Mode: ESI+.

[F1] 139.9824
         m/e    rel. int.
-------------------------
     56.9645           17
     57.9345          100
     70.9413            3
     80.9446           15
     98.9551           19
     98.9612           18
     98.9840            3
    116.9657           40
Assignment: Likely inorganic or metal-containing ion. tR 5.7 min.

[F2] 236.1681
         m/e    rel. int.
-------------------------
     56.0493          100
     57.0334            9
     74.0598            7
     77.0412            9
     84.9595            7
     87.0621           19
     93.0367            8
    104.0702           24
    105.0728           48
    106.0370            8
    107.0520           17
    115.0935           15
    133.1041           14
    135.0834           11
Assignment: Candidate ion formulas, none certain: C11H26NO2S+ 0.74. Top candidate: [M+H]+ of C11H25NO2S. Under C11H26NO2S+: fragment formulas: 135.0834 C6H15OS+, 133.1041 C7H17S+, 107.0520 C4H11OS+, 105.0728 C5H13S+, 104.0702 C4H10NO2+, 93.0367 C3H9OS+, 77.0412 C3H9S+, 74.0598 C3H8NO+, 57.0334 C3H5O+, 56.0493 C3H6N+. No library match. tR 5.7 min.

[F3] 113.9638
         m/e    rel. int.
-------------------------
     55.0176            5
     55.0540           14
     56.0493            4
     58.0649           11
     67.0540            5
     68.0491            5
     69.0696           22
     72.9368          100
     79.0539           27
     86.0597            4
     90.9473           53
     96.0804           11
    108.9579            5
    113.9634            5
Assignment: Likely iron adduct ion: FeC2H4NO+. tR 5.7 min.

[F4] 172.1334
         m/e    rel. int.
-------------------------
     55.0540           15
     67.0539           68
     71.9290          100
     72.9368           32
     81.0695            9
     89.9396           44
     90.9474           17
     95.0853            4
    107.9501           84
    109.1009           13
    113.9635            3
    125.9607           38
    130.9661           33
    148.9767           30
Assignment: Ion formula C9H18NO2+; adduct and structure open. This scan alone may not settle the call. Some main peaks are unassigned, so the spectrum may be mixed. tR 5.7 min.

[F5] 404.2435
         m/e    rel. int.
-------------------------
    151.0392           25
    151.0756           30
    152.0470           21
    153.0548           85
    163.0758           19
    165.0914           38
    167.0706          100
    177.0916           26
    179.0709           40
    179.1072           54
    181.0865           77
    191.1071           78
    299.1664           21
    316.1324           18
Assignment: Ion formula probably C23H34NO5+. This spectrum alone may not be enough to confirm it. tR 5.7 min.
Fragment ions: 151.0392 = C8H7O3+; 151.0756 = C9H11O2+; 152.0470 = C8H8O3+•; 153.0548 = C8H9O3+; 163.0758 = C10H11O2+; 165.0914 = C10H13O2+; 167.0706 = C9H11O3+; 179.1072 = C11H15O2+; 191.1071 = C12H15O2+; 299.1664 = C22H21N+•

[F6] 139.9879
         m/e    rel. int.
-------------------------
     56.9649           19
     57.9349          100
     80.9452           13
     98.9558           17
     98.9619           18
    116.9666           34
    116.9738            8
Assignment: Likely inorganic or metal-containing ion. tR 5.8 min.

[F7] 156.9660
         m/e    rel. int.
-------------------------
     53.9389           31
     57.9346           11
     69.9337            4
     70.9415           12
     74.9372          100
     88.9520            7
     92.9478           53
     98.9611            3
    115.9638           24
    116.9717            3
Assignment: Likely inorganic or metal-containing ion. tR 5.8 min.

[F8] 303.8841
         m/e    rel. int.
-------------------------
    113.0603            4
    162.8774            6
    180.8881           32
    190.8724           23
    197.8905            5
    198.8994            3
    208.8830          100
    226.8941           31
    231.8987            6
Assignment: Likely inorganic or metal-containing ion. tR 5.9 min.

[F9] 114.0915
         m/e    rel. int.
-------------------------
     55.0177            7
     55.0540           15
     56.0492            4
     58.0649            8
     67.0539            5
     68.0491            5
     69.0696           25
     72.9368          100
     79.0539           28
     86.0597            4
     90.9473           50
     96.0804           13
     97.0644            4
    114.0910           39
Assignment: Likely formula C6H11NO ([M+H]+, ion C6H12NO+). Some main peaks are unassigned, so the spectrum may be mixed. tR 5.9 min.

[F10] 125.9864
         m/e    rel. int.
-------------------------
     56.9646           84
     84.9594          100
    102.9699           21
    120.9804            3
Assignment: Likely calcium adduct ion: CaC3H4NO2+. tR 6.0 min.

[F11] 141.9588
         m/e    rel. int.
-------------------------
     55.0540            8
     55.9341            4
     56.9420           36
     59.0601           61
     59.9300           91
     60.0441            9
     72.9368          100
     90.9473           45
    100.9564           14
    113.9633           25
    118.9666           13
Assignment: Likely inorganic or metal-containing ion. tR 6.0 min.

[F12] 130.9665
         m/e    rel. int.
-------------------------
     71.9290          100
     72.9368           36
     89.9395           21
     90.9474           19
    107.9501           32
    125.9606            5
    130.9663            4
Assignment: Likely inorganic or metal-containing ion. tR 6.0 min.

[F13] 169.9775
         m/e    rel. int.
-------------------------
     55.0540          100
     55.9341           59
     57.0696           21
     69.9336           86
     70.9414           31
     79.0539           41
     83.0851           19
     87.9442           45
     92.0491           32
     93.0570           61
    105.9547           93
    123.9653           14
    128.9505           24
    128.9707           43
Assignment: Formula: undetermined. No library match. tR 6.0 min.

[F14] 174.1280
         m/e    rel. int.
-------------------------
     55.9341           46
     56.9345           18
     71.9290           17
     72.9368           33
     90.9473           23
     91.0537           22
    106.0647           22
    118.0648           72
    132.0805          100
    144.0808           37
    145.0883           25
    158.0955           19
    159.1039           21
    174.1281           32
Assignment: Likely formula C12H15N ([M+H]+, ion C12H16N+). tR 6.1 min.
Chance of each structure for C12H15N [M+H]+: 2,2,4-Trimethyl-1,2-dihydroquinoline, CC1=CC(C)(C)Nc2ccccc21 0.46; 2,2,3-trimethyl-1H-quinoline, CC1=Cc2ccccc2NC1(C)C 0.06; not listed 0.48
Fragment ions: 91.0537 = C7H7+ loss of C5H9N; 106.0647 = C7H8N+ loss of C5H8; 118.0648 = C8H8N+ loss of C4H8; 132.0805 = C9H10N+ loss of C3H6; 144.0808 = C10H10N+ loss of C2H6; 145.0883 = C10H11N+•; 158.0955 = C11H12N+ loss of CH4; 159.1039 = C11H13N+•; 174.1281 = C12H16N+ precursor

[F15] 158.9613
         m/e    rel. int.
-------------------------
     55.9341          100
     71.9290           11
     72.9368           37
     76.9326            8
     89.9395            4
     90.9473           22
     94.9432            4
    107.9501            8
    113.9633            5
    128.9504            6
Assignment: Likely inorganic or metal-containing ion. tR 6.1 min.

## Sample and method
Species: Piper fimbriulatum
Method: Orbitrap ID-X, LC-MS/MS
Dataset: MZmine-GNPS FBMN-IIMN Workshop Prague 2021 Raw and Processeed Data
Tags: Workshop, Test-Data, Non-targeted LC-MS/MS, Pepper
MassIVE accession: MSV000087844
